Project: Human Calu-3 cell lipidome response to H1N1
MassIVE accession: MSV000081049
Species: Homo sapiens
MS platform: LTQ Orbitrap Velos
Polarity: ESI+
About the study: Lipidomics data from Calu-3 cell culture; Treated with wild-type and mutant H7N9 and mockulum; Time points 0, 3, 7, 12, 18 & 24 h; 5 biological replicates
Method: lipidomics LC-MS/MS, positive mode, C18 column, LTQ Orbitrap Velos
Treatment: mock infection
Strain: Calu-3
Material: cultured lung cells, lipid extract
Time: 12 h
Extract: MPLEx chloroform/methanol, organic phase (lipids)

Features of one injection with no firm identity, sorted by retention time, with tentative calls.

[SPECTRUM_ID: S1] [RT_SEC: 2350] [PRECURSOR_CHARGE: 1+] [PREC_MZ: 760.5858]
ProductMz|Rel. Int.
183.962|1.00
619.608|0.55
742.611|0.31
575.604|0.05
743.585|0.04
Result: Ion formula C42H83NO8P+; adduct and structure open. A better scan would help confirm this.

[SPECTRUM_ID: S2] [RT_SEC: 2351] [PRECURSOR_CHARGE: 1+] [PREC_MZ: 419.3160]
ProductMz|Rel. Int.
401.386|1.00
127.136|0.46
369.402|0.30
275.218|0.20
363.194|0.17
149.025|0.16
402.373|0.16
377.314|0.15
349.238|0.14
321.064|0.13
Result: Ion formula probably C26H43O4+.

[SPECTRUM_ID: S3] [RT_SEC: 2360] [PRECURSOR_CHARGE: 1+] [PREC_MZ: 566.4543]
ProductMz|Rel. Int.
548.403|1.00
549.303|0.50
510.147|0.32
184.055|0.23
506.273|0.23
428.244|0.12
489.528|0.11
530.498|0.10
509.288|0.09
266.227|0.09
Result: Ion formula C30H65NO6P+; adduct and structure open. A better scan would help confirm this.

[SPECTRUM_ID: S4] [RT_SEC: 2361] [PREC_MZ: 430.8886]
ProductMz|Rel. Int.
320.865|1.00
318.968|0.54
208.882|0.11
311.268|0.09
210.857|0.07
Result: Likely inorganic or metal-containing ion.

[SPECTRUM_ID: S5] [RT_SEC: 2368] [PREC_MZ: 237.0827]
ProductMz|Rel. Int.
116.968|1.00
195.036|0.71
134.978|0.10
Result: Probably not a sample metabolite as such: calcium adduct ion, CaC8H21O3S+.

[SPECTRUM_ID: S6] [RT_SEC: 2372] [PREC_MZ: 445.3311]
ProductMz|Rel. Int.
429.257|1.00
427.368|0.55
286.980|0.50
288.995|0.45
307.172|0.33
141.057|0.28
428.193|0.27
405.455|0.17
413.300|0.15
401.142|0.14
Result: Ion formula probably C28H45O4+. A better scan would help confirm this.

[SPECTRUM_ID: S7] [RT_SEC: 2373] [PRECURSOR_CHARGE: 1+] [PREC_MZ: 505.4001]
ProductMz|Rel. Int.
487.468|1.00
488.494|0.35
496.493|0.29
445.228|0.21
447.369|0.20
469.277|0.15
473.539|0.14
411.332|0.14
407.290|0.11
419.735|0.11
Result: Ion formula probably C30H53N2O4+. A better scan would help confirm this.

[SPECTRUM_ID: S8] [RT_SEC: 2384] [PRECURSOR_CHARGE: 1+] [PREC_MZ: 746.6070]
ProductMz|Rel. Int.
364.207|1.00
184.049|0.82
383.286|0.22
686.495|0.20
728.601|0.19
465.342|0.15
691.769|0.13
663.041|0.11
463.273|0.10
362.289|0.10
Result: Ion formula C42H85NO7P+; adduct and structure open.
